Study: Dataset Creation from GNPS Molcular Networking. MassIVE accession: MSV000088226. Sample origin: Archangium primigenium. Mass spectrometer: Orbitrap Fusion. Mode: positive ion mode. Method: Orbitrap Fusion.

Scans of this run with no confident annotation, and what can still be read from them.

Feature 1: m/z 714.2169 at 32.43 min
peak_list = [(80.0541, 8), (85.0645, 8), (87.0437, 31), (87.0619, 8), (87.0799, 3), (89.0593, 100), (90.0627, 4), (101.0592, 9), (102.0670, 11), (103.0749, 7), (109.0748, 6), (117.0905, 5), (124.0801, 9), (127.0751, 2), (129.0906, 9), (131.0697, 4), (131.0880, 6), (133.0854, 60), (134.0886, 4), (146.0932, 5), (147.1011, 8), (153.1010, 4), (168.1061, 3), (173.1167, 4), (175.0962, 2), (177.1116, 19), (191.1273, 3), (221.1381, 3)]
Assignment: By mass alone: 147.1011 C7H15O3+, 133.0854 C6H13O3+, 129.0906 C7H13O2+, 103.0749 C5H11O2+, 101.0592 C5H9O2+, 89.0593 C4H9O2+, 87.0437 C4H7O2+, 85.0645 C5H9O+. Ranked ion formulas (unconfirmed): C38H36NO13+, score 0.12.

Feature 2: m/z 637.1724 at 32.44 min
peak_list = [(73.0281, 27, "C3H5O2+"), (73.0645, 8, "C4H9O+"), (80.0541, 11), (85.0645, 7, "C5H9O+"), (87.0437, 30, "C4H7O2+"), (87.0618, 11), (89.0593, 100, "C4H9O2+"), (90.0626, 4), (101.0592, 10, "C5H9O2+"), (102.0670, 14), (103.0749, 8, "C5H11O2+"), (109.0749, 9), (117.0906, 4, "C6H13O2+"), (124.0801, 10), (129.0905, 9, "C7H13O2+"), (131.0698, 4, "C6H11O3+"), (131.0879, 8), (133.0854, 64, "C6H13O3+"), (134.0887, 4), (146.0932, 6), (147.1010, 8, "C7H15O3+"), (153.1010, 4), (168.1060, 3), (173.1166, 5, "C9H17O3+"), (175.1139, 3), (177.1115, 20, "C8H17O4+"), (191.1271, 5, "C9H19O4+"), (221.1377, 3)]
Assignment: Tentative composition C29H33O16+. This spectrum alone may not be enough to confirm it. Estimated probability 0.55.
Structure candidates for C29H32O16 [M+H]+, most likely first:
  Germanasim E, COc1c2c(cc3occ(-c4ccc(OC5OC(COC6OC(CO)C(O)C(O)C6O)C(O)C(O)C5O)cc4)c(=O)c13)OCO2: 0.24
  other: 0.76

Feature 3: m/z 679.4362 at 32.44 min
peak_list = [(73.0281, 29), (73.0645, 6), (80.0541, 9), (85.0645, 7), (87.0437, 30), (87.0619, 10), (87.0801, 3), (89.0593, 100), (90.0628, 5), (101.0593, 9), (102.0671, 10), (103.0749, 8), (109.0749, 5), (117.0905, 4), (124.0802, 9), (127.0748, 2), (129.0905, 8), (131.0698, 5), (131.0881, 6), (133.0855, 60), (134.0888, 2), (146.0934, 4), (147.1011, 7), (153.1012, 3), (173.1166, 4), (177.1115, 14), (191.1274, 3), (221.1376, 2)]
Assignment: By mass alone: 147.1011 C7H15O3+, 133.0855 C6H13O3+, 131.0698 C6H11O3+, 129.0905 C7H13O2+, 103.0749 C5H11O2+, 101.0593 C5H9O2+, 89.0593 C4H9O2+, 87.0437 C4H7O2+, 85.0645 C5H9O+, 73.0645 C4H9O+, 73.0281 C3H5O2+. Ranked ion formulas (unconfirmed): C36H64NaO10+, score 0.19.

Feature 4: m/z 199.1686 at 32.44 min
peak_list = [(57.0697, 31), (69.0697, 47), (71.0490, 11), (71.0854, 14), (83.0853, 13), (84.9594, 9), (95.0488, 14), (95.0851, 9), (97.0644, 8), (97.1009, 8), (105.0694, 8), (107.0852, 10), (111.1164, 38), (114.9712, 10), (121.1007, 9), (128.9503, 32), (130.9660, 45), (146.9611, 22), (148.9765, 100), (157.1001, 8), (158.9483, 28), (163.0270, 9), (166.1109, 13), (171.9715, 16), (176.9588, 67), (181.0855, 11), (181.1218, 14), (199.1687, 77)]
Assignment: Likely formula C12H22O2 ([M+H]+, ion C12H23O2+). Some main peaks are unassigned, so the spectrum may be mixed.

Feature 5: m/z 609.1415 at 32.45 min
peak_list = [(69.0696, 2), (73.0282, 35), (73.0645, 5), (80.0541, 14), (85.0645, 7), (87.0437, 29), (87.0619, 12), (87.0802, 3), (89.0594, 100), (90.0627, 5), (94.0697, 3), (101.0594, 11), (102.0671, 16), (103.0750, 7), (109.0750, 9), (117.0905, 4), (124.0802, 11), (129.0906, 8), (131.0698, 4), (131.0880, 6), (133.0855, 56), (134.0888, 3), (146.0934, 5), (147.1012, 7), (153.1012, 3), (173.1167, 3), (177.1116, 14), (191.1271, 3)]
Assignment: Ranked ion formulas (unconfirmed): C27H29O16+, score 0.52. Top candidate: [M+H]+ of C27H28O16. If C27H29O16+: fragments: 177.1116 C8H17O4+, 147.1012 C7H15O3+, 133.0855 C6H13O3+, 129.0906 C7H13O2+, 103.0750 C5H11O2+, 101.0594 C5H9O2+, 89.0594 C4H9O2+, 87.0437 C4H7O2+, 85.0645 C5H9O+, 73.0645 C4H9O+, 73.0282 C3H5O2+.

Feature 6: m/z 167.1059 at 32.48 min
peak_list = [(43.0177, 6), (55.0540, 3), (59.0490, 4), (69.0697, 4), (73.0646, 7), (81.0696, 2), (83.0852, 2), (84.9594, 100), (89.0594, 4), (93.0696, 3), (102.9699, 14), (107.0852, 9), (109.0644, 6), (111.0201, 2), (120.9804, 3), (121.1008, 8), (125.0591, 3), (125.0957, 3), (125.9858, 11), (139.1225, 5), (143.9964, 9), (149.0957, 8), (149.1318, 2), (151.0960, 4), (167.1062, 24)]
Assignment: Likely formula C10H14O2 ([M+H]+, ion C10H15O2+). Some main peaks are unassigned, so the spectrum may be mixed.

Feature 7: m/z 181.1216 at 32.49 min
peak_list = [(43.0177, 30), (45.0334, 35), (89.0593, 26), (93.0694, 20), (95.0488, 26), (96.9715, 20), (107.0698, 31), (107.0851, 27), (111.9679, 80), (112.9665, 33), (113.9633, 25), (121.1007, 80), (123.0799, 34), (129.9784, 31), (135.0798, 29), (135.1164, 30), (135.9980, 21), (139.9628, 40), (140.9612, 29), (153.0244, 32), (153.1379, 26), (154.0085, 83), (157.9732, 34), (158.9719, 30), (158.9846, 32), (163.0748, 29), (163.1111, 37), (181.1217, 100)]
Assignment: Likely formula C11H16O2 ([M+H]+, ion C11H17O2+).

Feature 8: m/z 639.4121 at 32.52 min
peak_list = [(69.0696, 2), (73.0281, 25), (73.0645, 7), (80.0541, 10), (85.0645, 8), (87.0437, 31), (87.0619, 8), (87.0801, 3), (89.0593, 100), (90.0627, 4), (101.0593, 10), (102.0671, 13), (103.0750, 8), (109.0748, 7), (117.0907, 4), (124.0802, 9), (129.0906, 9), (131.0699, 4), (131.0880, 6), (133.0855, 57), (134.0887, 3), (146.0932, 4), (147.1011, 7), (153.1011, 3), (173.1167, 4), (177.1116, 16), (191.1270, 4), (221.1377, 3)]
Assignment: By mass alone: 147.1011 C7H15O3+, 133.0855 C6H13O3+, 129.0906 C7H13O2+, 103.0750 C5H11O2+, 101.0593 C5H9O2+, 89.0593 C4H9O2+, 87.0437 C4H7O2+, 85.0645 C5H9O+, 73.0645 C4H9O+, 73.0281 C3H5O2+.

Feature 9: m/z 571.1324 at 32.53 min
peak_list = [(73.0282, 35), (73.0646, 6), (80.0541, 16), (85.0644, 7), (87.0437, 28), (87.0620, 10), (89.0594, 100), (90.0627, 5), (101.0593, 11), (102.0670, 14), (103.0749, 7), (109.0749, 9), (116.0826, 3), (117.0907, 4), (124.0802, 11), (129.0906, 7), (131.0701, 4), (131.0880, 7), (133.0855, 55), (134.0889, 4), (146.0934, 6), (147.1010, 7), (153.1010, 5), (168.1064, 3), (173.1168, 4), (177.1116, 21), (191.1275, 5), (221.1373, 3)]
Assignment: By mass alone: 147.1010 C7H15O3+, 133.0855 C6H13O3+, 129.0906 C7H13O2+, 103.0749 C5H11O2+, 101.0593 C5H9O2+, 89.0594 C4H9O2+, 87.0437 C4H7O2+, 85.0644 C5H9O+, 73.0646 C4H9O+, 73.0282 C3H5O2+. Ranked ion formulas (unconfirmed): C17H31O21+, score 0.36; C30H23N2O10+, score 0.09.

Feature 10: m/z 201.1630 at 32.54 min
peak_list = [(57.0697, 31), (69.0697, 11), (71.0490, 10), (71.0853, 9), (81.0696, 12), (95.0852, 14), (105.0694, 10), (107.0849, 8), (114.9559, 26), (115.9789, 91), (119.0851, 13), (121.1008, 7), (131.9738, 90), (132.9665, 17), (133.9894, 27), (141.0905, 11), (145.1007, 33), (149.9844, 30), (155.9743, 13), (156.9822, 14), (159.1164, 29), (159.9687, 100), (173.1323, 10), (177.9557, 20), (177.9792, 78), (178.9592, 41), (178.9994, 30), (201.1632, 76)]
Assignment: Tentative composition C15H21+. Some main peaks are unassigned, so the spectrum may be mixed.

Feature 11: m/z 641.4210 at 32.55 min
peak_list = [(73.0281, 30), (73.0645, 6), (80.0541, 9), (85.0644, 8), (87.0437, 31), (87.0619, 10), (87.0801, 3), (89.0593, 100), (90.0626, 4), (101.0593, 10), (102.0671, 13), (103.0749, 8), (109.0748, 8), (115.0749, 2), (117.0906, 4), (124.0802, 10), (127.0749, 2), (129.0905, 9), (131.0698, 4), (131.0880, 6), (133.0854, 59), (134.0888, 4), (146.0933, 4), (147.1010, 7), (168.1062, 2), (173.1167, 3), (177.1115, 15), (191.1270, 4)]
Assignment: By mass alone: 147.1010 C7H15O3+, 133.0854 C6H13O3+, 129.0905 C7H13O2+, 103.0749 C5H11O2+, 101.0593 C5H9O2+, 89.0593 C4H9O2+, 87.0437 C4H7O2+, 85.0644 C5H9O+, 73.0645 C4H9O+, 73.0281 C3H5O2+. Ranked ion formulas (unconfirmed): C33H62NaO10+, score 0.14.

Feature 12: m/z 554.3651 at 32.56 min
peak_list = [(59.0489, 22, "C3H7O+"), (65.0489, 5), (69.0697, 4), (73.0281, 39, "C3H5O2+"), (73.0645, 7, "C4H9O+"), (80.0541, 17), (85.0644, 8, "C5H9O+"), (87.0437, 29, "C4H7O2+"), (87.0619, 16), (87.0801, 3), (89.0593, 100), (90.0626, 5), (101.0593, 9, "C5H9O2+"), (102.0671, 20), (103.0749, 7, "C5H11O2+"), (109.0749, 9), (115.0751, 3), (117.0904, 4, "C6H13O2+"), (124.0801, 11), (129.0905, 8, "C7H13O2+"), (131.0880, 8), (133.0854, 52), (134.0886, 3), (147.1012, 8, "C7H15O3+"), (153.1008, 3), (168.1064, 3), (173.1165, 4), (177.1115, 15)]
Assignment: Tentative composition C30H52NO8+. Estimated probability 0.53.

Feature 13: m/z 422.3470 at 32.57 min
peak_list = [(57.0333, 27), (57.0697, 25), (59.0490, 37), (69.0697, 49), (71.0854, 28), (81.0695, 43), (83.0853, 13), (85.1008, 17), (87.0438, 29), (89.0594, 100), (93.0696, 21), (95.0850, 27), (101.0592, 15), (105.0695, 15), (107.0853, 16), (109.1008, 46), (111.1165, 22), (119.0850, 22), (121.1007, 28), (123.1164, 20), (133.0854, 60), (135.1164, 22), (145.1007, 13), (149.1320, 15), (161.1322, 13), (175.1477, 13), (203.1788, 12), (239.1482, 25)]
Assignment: By mass alone: 161.1322 C12H17+, 149.1320 C11H17+, 145.1007 C11H13+, 135.1164 C10H15+, 133.0854 C6H13O3+, 123.1164 C9H15+, 121.1007 C9H13+, 119.0850 C9H11+, 111.1165 C8H15+, 109.1008 C8H13+, 107.0853 C8H11+, 105.0695 C8H9+, 101.0592 C5H9O2+, 95.0850 C7H11+, 93.0696 C7H9+, 89.0594 C4H9O2+, 87.0438 C4H7O2+, 85.1008 C6H13+, 83.0853 C6H11+, 81.0695 C6H9+, 71.0854 C5H11+, 69.0697 C5H9+, 59.0490 C3H7O+, 57.0697 C4H9+, 57.0333 C3H5O+. Ranked ion formulas (unconfirmed): C22H48NO6+, score 0.36.

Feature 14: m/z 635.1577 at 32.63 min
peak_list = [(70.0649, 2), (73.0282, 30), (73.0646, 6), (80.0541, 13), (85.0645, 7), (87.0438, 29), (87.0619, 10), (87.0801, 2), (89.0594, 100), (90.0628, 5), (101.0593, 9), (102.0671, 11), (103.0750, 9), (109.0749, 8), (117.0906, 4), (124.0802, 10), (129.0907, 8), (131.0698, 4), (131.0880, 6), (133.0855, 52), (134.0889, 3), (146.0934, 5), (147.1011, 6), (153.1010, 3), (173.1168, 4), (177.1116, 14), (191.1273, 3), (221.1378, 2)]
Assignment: Ranked ion formulas (unconfirmed): C29H31O16+, score 0.88. Top candidate: [M+H]+ of C29H30O16. If C29H31O16+: assigned ions: 177.1116 C8H17O4+, 147.1011 C7H15O3+, 133.0855 C6H13O3+, 131.0698 C6H11O3+, 129.0907 C7H13O2+, 103.0750 C5H11O2+, 101.0593 C5H9O2+, 89.0594 C4H9O2+, 87.0438 C4H7O2+, 85.0645 C5H9O+, 73.0646 C4H9O+, 73.0282 C3H5O2+.

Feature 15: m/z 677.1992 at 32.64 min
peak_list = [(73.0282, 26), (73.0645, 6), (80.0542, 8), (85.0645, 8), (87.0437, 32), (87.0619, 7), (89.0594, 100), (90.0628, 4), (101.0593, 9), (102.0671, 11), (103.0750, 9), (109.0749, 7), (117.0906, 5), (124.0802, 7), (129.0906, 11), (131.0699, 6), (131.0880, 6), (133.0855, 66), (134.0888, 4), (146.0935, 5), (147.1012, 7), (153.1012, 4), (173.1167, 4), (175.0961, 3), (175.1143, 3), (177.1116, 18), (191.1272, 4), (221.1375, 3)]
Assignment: Ranked ion formulas (unconfirmed): C39H33O11+, score 0.59. Top candidate: [M+H]+ of C39H32O11. If C39H33O11+: fragment formulas: 173.1167 C9H17O3+, 147.1012 C7H15O3+, 131.0699 C6H11O3+, 129.0906 C7H13O2+, 117.0906 C6H13O2+, 103.0750 C5H11O2+, 101.0593 C5H9O2+, 87.0437 C4H7O2+, 85.0645 C5H9O+, 73.0645 C4H9O+, 73.0282 C3H5O2+.

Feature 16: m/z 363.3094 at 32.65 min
peak_list = [(57.0697, 34, "C4H9+"), (59.0490, 7, "C3H7O+"), (69.0696, 3), (71.0853, 31, "C5H11+"), (73.0646, 3), (74.0962, 13), (83.0852, 3), (85.1009, 19, "C6H13+"), (89.0594, 100), (97.1009, 2), (99.1167, 4), (107.0699, 7, "C4H11O3+"), (133.0855, 33), (151.0960, 24, "C6H15O4+"), (169.0446, 2), (177.1117, 2), (195.0604, 4), (195.1221, 10, "C8H19O5+"), (318.7918, 2)]
Assignment: Tentatively 2-[2-[2-[2-(5-methylundecoxy)ethoxy]ethoxy]ethoxy]ethanol, CCCCCCC(C)CCCCOCCOCCOCCOCCO or a related isomer (C20H42O5, [M+H]+). Estimated probability 0.52.
Structure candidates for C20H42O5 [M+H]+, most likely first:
  3,6,9,12-Tetraoxatetracosan-1-ol, CCCCCCCCCCCCOCCOCCOCCOCCO: 0.30
  2-[2-[2-[2-(3-methylundecoxy)ethoxy]ethoxy]ethoxy]ethanol, CCCCCCCCC(C)CCOCCOCCOCCOCCO: 0.07
  2-[2-[2-[2-(5-methylundecoxy)ethoxy]ethoxy]ethoxy]ethanol, CCCCCCC(C)CCCCOCCOCCOCCOCCO: 0.06
  2-[2-[2-[2-(4-methylundecoxy)ethoxy]ethoxy]ethoxy]ethanol, CCCCCCCC(C)CCCOCCOCCOCCOCCO: 0.03
  other: 0.54

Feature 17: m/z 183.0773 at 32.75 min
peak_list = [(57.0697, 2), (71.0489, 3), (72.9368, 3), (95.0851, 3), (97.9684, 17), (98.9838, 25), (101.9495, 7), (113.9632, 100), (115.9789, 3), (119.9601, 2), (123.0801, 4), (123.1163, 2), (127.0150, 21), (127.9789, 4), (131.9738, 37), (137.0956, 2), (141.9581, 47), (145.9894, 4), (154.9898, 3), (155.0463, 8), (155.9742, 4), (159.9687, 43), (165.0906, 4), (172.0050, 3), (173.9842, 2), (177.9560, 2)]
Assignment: Tentative composition C6H16O4P+. Some main peaks are unassigned, so the spectrum may be mixed.

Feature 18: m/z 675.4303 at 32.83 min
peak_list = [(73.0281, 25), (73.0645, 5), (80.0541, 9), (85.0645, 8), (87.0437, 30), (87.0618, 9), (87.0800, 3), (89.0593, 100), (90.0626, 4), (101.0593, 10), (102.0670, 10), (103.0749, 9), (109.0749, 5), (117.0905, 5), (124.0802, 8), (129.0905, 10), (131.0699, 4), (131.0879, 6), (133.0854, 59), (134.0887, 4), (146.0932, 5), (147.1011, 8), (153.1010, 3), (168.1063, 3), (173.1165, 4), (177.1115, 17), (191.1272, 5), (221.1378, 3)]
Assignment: By mass alone: 147.1011 C7H15O3+, 133.0854 C6H13O3+, 129.0905 C7H13O2+, 103.0749 C5H11O2+, 101.0593 C5H9O2+, 89.0593 C4H9O2+, 87.0437 C4H7O2+, 85.0645 C5H9O+, 73.0645 C4H9O+, 73.0281 C3H5O2+. Ranked ion formulas (unconfirmed): C35H63O12+, score 0.17; C36H59N4O8+, score 0.16.

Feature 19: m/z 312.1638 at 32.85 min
peak_list = [(57.0697, 3), (59.0489, 6, "C3H7O+"), (69.0696, 5, "C5H9+"), (71.0853, 4, "C5H11+"), (73.0281, 100, "C3H5O2+"), (81.0696, 4), (89.0593, 36, "C4H9O2+"), (91.0539, 9, "C7H7+"), (95.0853, 3), (98.9839, 6), (101.0594, 4), (102.0629, 3), (109.1008, 5, "C8H13+"), (123.1164, 4), (133.0854, 40, "C6H13O3+"), (149.0228, 4, "C8H5O3+"), (151.0957, 4, "C6H15O4+"), (161.1321, 3), (173.1322, 3), (177.1116, 9, "C8H17O4+"), (195.1220, 4), (220.9050, 6), (230.8892, 6), (239.1481, 39, "C10H23O6+ loss of C2H3NO2"), (248.8997, 20), (266.9107, 8), (272.0945, 3), (284.1513, 3)]
Assignment: Likely formula C12H22O8 ([M+NH4]+, ion C12H26NO8+). Estimated probability 0.77.
Structure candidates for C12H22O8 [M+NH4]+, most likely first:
  O=COCCOCCOCCOCCOCCOC=O (in silico): 0.14
  O=C(O)CCOCCOCCOCCOCCC(=O)O: 0.07
  other: 0.79
